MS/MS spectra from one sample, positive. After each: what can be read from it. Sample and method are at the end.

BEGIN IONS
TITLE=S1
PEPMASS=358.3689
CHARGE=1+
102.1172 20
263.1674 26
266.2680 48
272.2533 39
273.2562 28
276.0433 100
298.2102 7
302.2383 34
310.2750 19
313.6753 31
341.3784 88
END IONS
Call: Tentative composition C22H48NO2+. Some main peaks are unassigned, so the spectrum may be mixed. tR 33.9 min.

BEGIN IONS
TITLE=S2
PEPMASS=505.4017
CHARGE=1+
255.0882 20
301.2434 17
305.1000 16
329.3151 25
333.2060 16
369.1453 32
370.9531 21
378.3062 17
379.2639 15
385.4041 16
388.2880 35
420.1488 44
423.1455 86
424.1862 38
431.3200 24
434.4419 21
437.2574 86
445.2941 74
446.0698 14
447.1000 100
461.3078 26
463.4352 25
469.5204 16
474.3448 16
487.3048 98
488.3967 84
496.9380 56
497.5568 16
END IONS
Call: Tentative composition C30H53N2O4+. This scan alone may not settle the call. Some main peaks are unassigned, so the spectrum may be mixed. tR 33.8 min.

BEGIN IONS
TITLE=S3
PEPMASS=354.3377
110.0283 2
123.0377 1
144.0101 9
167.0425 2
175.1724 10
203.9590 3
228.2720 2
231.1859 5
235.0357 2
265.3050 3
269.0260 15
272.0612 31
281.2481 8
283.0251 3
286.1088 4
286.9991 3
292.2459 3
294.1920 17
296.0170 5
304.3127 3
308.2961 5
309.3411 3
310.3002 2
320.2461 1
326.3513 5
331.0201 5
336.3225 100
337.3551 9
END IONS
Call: Tentative composition C22H44NO2+. tR 33.9 min.

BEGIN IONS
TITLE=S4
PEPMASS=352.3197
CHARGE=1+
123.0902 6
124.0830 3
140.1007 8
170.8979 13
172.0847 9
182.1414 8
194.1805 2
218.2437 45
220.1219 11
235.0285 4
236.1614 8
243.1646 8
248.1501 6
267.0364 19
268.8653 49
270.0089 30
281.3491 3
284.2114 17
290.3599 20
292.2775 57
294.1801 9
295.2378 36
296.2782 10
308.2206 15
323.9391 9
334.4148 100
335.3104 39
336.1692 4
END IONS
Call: Tentative composition C20H43NNaO2+. Another ion of the same compound would help confirm this. Some main peaks are unassigned, so the spectrum may be mixed. tR 33.9 min.

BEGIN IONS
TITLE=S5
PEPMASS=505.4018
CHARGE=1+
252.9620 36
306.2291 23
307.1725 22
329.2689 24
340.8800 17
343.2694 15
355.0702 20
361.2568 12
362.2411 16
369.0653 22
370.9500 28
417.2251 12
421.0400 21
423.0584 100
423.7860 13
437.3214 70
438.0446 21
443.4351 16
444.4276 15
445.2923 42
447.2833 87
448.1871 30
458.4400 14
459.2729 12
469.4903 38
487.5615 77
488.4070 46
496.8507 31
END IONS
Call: Tentative composition C30H53N2O4+. This scan alone may not settle the call. Some main peaks are unassigned, so the spectrum may be mixed. tR 34.0 min.

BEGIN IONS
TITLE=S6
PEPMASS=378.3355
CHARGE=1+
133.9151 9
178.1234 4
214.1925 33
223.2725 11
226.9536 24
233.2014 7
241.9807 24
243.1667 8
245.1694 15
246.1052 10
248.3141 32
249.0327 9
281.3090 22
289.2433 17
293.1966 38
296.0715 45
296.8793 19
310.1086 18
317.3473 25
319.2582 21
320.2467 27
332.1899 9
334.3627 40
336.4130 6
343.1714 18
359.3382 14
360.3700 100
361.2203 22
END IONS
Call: Tentative composition C22H45NNaO2+. Another ion of the same compound would help confirm this. Some main peaks are unassigned, so the spectrum may be mixed. tR 33.8 min.

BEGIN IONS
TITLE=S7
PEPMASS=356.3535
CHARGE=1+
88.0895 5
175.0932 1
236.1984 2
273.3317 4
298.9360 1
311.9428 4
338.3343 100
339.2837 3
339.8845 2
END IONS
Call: Tentative composition C22H46NO2+. Some main peaks are unassigned, so the spectrum may be mixed. tR 34.0 min.

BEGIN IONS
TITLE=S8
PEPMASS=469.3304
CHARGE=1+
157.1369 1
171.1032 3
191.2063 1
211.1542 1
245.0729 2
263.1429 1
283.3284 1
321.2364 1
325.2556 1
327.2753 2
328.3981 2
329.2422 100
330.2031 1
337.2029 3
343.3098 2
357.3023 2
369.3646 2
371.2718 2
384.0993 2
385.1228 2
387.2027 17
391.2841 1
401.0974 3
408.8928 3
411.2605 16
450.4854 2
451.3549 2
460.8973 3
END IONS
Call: Tentative composition C28H46NaO4+. This scan alone may not settle the call. tR 33.8 min.

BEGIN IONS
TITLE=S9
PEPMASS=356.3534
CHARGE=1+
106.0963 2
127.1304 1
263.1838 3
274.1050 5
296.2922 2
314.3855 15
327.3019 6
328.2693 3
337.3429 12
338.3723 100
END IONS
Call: Tentative composition C22H46NO2+. Some main peaks are unassigned, so the spectrum may be mixed. tR 33.8 min.

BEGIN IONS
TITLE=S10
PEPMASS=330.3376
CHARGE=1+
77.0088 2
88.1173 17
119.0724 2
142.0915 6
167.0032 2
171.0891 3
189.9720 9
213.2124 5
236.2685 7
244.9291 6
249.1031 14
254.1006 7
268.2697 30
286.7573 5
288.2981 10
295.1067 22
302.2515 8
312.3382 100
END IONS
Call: Tentative composition C20H44NO2+. Some main peaks are unassigned, so the spectrum may be mixed. tR 33.9 min.

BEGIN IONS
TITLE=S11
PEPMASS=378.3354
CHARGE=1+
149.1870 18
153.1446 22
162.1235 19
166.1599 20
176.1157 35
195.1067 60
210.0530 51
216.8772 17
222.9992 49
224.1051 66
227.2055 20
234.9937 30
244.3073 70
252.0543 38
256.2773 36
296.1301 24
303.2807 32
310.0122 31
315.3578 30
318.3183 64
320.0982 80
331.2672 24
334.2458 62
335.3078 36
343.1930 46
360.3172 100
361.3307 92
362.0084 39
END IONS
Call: The ion is C22H45NNaO2+. Another ion of the same compound would help confirm this. Some main peaks are unassigned, so the spectrum may be mixed. tR 34.0 min.

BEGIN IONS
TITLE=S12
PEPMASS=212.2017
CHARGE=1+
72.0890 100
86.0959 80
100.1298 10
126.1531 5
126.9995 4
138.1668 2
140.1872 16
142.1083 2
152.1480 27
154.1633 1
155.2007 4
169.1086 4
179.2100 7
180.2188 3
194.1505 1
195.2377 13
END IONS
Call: Tentative composition C13H26NO+. This scan alone may not settle the call. Some main peaks are unassigned, so the spectrum may be mixed. tR 33.8 min.

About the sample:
Organism: Homo sapiens
Mass spectrometer: LTQ Orbitrap Velos
Run details: strain: HEK293T; time: 48 h; material: cells; treatment: viral protein NSP9 plasmid
Dataset: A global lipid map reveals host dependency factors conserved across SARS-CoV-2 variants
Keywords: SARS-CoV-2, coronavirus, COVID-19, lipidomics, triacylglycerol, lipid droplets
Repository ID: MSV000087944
